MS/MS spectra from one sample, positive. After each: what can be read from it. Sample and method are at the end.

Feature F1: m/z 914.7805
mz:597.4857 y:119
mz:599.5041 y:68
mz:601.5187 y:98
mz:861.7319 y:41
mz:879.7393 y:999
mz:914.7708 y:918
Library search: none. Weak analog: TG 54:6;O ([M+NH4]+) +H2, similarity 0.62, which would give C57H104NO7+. No confident formula. Retention time: 9.1 min.

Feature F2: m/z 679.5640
mz:59.0636 y:367
mz:266.2860 y:74
mz:293.2160 y:178
mz:311.2232 y:137 assignment:C18H31O4+
mz:369.3521 y:900 assignment:C27H45+
mz:370.3577 y:81
mz:511.2387 y:85
mz:567.2932 y:130
mz:581.5338 y:136 assignment:C40H69O2+
mz:620.6321 y:197
mz:644.5711 y:152
mz:661.6523 y:85
mz:661.6724 y:144
mz:679.5698 y:999 assignment:C45H75O4+ (precursor)
Tentative composition C45H75O4+. Class: Steroids and steroid derivatives. A better scan would help confirm this. Retention time: 8.8 min.

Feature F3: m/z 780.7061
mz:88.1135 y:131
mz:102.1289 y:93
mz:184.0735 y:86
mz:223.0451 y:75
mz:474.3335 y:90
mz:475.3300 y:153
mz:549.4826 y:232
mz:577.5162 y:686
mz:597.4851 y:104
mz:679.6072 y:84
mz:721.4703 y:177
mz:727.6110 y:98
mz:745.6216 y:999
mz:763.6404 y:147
The ion is C48H94NO6+. A better scan would help confirm this. Retention time: 9.2 min.

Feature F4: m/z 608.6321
mz:88.1124 y:50 assignment:C5H14N+
mz:102.1286 y:21 assignment:C6H16N+
mz:240.1647 y:15
mz:268.2994 y:139 assignment:C18H38N+
mz:286.3094 y:46 assignment:C18H40NO+
mz:340.3655 y:25
mz:449.3300 y:16
mz:590.6034 y:35
mz:590.6199 y:175 assignment:C40H80NO+
mz:591.3538 y:46
mz:591.5367 y:32
mz:591.5893 y:85
mz:591.6125 y:44 assignment:C40H79O2+
mz:608.6309 y:999 assignment:C40H82NO2+ (precursor)
Tentative composition C40H82NO2+. Retention time: 8.9 min.
Structure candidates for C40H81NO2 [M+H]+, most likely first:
0.07 N-[(2S,3R)-3-hydroxyoctadecan-2-yl]docosanamide, CCCCCCCCCCCCCCCCCCCCCC(=O)NC(C)C(O)CCCCCCCCCCCCCCC
0.04 CCCCCCCCCCCCCCCCCCNC(=O)CCCCCCCCCCCCCCCCCCCCCO (in silico)
0.04 CCCCCCCCCCCCCCCCCCCCCC(=O)NCCCCCCCCCCCCCCCCCCO (in silico)
0.85 none of these

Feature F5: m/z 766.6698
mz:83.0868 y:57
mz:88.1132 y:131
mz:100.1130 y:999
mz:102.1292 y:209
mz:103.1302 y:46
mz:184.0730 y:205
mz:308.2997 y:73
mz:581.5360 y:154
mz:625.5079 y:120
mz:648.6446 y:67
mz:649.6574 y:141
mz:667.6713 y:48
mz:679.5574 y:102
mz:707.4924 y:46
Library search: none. No confident formula. Fragments with one fitting formula: 100.1130 C6H14N+, 88.1132 C5H14N+, 83.0868 C6H11+. Retention time: 9.0 min.

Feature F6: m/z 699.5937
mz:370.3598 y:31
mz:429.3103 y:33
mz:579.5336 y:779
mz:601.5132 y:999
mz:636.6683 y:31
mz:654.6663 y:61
Likely inorganic or metal-containing ion. Retention time: 9.0 min.

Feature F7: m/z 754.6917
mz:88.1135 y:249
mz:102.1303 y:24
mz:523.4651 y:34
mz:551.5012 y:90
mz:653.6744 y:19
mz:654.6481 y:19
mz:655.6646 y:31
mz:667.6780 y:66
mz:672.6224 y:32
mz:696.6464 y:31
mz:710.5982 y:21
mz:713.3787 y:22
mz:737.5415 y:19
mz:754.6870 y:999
The ion is C46H92NO6+. A better scan would help confirm this. Retention time: 9.1 min.

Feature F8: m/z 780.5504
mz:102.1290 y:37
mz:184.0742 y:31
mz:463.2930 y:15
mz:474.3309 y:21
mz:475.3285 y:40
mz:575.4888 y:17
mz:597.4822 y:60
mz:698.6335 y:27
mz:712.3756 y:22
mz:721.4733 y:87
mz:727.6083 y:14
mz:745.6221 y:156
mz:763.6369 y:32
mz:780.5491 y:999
Tentative composition C42H80NNaO8P+. The call may need more than this one scan. Retention time: 9.0 min.

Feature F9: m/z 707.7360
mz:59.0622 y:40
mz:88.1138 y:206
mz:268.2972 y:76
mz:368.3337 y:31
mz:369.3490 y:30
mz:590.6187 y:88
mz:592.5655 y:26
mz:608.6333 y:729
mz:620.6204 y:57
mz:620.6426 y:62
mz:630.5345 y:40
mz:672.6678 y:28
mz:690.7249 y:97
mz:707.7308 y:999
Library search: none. Tentative formulas, best first: C46H95N2O2+, score 0.18. Retention time: 8.8 min.

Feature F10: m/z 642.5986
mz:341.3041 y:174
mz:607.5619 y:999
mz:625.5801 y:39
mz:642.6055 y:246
The ion is C39H80NO5+. A better scan would help confirm this. Retention time: 8.8 min.

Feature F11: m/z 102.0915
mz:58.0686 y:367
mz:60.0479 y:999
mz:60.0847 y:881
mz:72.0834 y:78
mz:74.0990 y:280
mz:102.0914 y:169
Tentative composition C5H12NO+. Retention time: 8.9 min.

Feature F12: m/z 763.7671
mz:264.2684 y:150 assignment:C18H34N+
mz:628.6350 y:70
mz:646.6477 y:999 assignment:C43H84NO2+
mz:664.6570 y:330 assignment:C43H86NO3+
mz:763.7599 y:317 assignment:C49H99N2O3+ (precursor)
Tentative composition C49H99N2O3+. A better scan would help confirm this. Retention time: 9.1 min.

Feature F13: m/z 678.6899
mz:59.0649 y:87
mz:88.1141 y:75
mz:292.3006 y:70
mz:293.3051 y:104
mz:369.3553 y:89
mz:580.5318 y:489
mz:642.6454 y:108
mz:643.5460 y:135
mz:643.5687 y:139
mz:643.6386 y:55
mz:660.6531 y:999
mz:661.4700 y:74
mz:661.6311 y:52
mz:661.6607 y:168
Likely inorganic or metal-containing ion. A better scan would help confirm this. Retention time: 8.8 min.

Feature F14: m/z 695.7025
mz:88.1132 y:188 assignment:C5H14N+
mz:264.2683 y:269 assignment:C18H34N+
mz:282.2780 y:47 assignment:C18H36NO+
mz:580.5369 y:995
mz:608.6331 y:105 assignment:C40H82NO2+
mz:614.6187 y:98
mz:632.6310 y:999 assignment:C42H82NO2+
mz:650.6418 y:410 assignment:C42H84NO3+
mz:660.5945 y:38
Tentative composition C44H91N2O3+. Retention time: 8.9 min.

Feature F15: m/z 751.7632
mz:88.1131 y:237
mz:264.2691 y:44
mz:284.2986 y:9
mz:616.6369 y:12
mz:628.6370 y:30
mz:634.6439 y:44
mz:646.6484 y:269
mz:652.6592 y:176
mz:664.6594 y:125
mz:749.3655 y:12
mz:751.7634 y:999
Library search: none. Tentative formulas, best first: C48H99N2O3+, score 0.40. Fragments with one fitting formula: 88.1131 C5H14N+. Retention time: 9.1 min.

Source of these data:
Organism or sample type: Homo sapiens
Treatment: rest
Method: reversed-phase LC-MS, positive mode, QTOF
Clinical group: healthy control
Material: plasma
Project: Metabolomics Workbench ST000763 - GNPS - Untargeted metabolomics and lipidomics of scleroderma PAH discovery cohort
